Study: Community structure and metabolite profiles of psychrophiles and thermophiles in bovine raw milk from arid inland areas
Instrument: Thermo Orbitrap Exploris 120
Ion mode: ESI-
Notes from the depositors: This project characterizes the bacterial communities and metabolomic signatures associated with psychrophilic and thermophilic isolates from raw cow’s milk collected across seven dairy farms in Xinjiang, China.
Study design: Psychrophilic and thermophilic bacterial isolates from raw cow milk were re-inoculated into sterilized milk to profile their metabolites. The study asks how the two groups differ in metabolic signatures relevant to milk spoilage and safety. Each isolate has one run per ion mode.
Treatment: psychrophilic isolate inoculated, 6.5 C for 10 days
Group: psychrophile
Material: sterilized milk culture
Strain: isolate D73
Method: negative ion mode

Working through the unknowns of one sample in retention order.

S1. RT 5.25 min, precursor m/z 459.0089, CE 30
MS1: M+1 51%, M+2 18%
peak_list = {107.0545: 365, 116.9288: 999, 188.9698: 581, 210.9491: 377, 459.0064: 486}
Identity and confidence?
Likely inorganic or metal-containing ion.

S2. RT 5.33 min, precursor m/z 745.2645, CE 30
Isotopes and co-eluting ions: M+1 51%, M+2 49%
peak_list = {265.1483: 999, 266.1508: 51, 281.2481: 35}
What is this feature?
Tentative formulas, best first: C27H45N4O20-, score 0.56.

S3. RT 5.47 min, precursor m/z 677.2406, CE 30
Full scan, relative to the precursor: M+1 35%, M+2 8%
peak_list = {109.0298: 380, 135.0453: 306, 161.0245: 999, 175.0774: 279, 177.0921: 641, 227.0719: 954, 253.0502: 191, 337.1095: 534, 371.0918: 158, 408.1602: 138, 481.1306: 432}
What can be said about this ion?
[M-H]- of C40H38O10; a weak lead is CC(C)=CCc1c(O)ccc(C(=O)C2C(c3c(O)ccc(C(=O)C=Cc4ccc(O)cc4O)c3O)C=C(C)CC2c2ccc(O)cc2O)c1O or something close to it.
Peak formulas, by exact mass: 109.0298: C6H5O2- | 135.0453: C8H7O2- | 161.0245: C9H5O3- | 175.0774: C11H11O2- | 177.0921: C11H13O2- | 227.0719: C14H11O3- | 253.0502: C15H9O4- | 337.1095: C20H17O5- | 371.0918: C23H15O5- | 408.1602: C24H24O6-• | 481.1306: C29H21O7-
Structure candidates for C40H38O10 [M-H]-, most likely first: CC(C)=CCc1c(O)ccc(C(=O)C2C(c3c(O)ccc(C(=O)C=Cc4ccc(O)cc4O)c3O)C=C(C)CC2c2ccc(O)cc2O)c1O: 6% | CC(C)=CCc1c(O)ccc(C(=O)C2C(c3c(O)ccc(C4CC(=O)c5ccc(O)cc5O4)c3O)C=C(C)CC2c2ccc(O)cc2O)c1O: 6% | other: 88%

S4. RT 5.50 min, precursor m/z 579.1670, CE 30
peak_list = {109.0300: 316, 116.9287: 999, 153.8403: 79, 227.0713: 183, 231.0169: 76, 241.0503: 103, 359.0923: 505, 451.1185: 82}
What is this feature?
Tentative composition C34H27O9-. The spectrum may be mixed.
Peak formulas, by exact mass: 109.0300: C6H5O2- | 227.0713: C14H11O3- | 241.0503: C14H9O4- | 359.0923: C22H15O5- | 451.1185: C28H19O6-

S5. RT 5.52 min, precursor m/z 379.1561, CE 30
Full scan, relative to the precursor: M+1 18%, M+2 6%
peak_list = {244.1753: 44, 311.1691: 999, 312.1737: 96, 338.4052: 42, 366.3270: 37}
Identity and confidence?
Tentative composition C23H23O5-. Much of the strong signal is not assigned to this ion.

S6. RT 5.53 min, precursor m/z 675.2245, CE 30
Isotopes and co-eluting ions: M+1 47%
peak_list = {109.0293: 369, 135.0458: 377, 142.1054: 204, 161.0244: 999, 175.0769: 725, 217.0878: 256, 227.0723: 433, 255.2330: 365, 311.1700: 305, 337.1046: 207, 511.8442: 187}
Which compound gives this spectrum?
Tentative composition C40H35O10-.
Peak formulas, by exact mass: 109.0293: C6H5O2- | 135.0458: C8H7O2- | 161.0244: C9H5O3- | 175.0769: C11H11O2- | 217.0878: C13H13O3- | 227.0723: C14H11O3-
Structure candidates for C40H36O10 [M-H]-, most likely first: CC1=CC(c2c(O)ccc(C(=O)C=Cc3ccc(O)cc3O)c2O)C(C(=O)c2ccc3c(c2O)C=CC(C)(C)O3)C(c2ccc(O)cc2O)C1: 15% | other: 85%

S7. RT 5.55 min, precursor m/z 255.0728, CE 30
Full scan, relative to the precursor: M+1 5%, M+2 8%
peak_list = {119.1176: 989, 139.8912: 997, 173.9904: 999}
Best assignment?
Tentative composition C8H15O9-.

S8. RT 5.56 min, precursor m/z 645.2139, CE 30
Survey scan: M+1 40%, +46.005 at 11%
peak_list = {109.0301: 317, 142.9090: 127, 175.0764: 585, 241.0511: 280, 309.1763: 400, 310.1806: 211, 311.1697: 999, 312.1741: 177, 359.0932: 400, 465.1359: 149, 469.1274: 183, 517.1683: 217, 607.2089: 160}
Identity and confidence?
Tentative composition C39H33O9-.
